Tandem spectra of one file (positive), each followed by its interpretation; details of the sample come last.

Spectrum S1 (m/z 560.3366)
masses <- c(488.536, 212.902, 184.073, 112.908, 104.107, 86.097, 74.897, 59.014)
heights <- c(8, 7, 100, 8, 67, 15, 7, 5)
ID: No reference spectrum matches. Ranked ion formulas (unconfirmed): C35H46NO5+, score 0.55. Under C35H46NO5+: fragment formulas: 104.107 C5H14NO+, 86.097 C5H12N+. Observed at 5.2 min.

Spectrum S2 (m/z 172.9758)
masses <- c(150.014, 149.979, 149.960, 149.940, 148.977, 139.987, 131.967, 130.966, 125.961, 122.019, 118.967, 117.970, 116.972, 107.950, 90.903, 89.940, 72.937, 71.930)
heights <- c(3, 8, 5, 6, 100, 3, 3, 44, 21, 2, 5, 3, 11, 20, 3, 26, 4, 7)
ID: Likely inorganic or metal-containing ion. Estimated probability 0.80. Observed at 6.8 min.

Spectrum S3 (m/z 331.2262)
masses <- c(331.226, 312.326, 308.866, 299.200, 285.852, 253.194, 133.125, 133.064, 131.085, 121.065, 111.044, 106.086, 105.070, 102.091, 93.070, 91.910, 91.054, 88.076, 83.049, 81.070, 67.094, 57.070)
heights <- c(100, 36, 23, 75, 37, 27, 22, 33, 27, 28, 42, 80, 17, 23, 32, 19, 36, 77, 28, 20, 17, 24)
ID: C21H31O3+; most likely C21H30O3 as [M+H]+. No structure assigned. Estimated probability 0.71. Observed at 6.3 min.
Structure candidates for C21H30O3 [M+H]+, most likely first: Bezisterim, C#CC1(O)CCC2C3C(O)C=C4CC(O)CCC4(C)C3CCC21C (0.23); other (0.77)
Peaks: 57.070 C4H9+; 81.070 C6H9+; 83.049 C5H7O+; 91.054 C7H7+; 93.070 C7H9+; 105.070 C8H9+; 111.044 C6H7O2+; 121.065 C8H9O+; 131.085 C10H11+; 133.064 C9H9O+; 299.200 C20H27O2+ (loss of CH4O); 331.226 C21H31O3+ precursor

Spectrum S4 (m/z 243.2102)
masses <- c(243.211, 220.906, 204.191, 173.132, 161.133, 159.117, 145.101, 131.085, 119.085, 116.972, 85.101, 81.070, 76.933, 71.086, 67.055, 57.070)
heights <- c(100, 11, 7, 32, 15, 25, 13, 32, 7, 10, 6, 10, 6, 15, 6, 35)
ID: Ion formula probably C18H27+. This scan alone may not settle the call. Estimated probability 0.83. Observed at 6.0 min.
Peaks: 57.070 C4H9+; 67.055 C5H7+; 71.086 C5H11+; 81.070 C6H9+; 85.101 C6H13+; 119.085 C9H11+; 131.085 C10H11+; 145.101 C11H13+ (loss of C7H14); 159.117 C12H15+ (loss of C6H12); 161.133 C12H17+ (loss of C6H10); 173.132 C13H17+ (loss of C5H10); 243.211 C18H27+ precursor

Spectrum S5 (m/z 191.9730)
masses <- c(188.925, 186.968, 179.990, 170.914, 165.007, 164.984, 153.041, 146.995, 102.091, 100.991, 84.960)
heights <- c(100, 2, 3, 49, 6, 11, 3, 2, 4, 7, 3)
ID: Likely inorganic or metal-containing ion. Estimated probability 0.65. Observed at 0.3 min.

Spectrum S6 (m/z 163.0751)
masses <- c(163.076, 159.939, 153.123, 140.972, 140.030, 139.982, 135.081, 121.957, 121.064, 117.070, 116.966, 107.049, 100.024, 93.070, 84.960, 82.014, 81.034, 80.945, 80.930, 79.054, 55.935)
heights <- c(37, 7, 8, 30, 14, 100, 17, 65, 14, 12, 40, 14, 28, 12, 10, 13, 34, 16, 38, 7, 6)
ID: Ion formula C10H11O2+; adduct and structure open. This scan alone may not settle the call. Much of the strong signal is not assigned to this ion. Observed at 3.3 min.

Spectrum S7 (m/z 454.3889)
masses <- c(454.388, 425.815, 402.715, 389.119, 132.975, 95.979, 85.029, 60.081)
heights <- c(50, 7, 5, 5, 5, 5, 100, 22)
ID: Ion formula probably C27H52NO4+. Estimated probability 0.86. Observed at 7.4 min.
Peaks: 60.081 C3H10N+; 85.029 C4H5O2+; 454.388 C27H52NO4+ precursor

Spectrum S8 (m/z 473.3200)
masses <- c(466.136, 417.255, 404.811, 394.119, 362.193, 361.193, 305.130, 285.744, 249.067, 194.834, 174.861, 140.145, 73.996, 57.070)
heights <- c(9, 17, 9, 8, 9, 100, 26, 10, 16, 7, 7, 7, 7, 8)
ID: C29H46O3P+; most likely C29H45O3P as [M+H]+. No structure assigned. Estimated probability 0.89. Observed at 9.0 min.
Structure candidates for C29H45O3P [M+H]+, most likely first: CC(C)(C)c1ccc(OP(C)(=O)Oc2ccc(C(C)(C)C)cc2C(C)(C)C)c(C(C)(C)C)c1 (0.25); bis(2,4-ditert-butylphenyl) methyl phosphite, COP(Oc1ccc(C(C)(C)C)cc1C(C)(C)C)Oc1ccc(C(C)(C)C)cc1C(C)(C)C (0.14); Cc1cc(C(C)(C)C)c(OP(O)Oc2ccc(C(C)(C)C)cc2C(C)(C)C)c(C(C)(C)C)c1 (0.11); other (0.50)
Peaks: 57.070 C4H9+; 249.067 C13H14O3P+; 305.130 C17H22O3P+; 361.193 C21H30O3P+; 417.255 C25H38O3P+ (loss of C4H8)

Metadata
Sample origin: Mus musculus
MS platform: Q Exactive
Preparation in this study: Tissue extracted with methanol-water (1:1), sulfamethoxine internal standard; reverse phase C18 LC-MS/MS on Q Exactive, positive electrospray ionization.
Sample: method: C18 reverse phase, positive ESI, Q Exactive; extract: methanol-water (1:1); sex: female
Data set: ABX 3D Mouse Plates 17-21
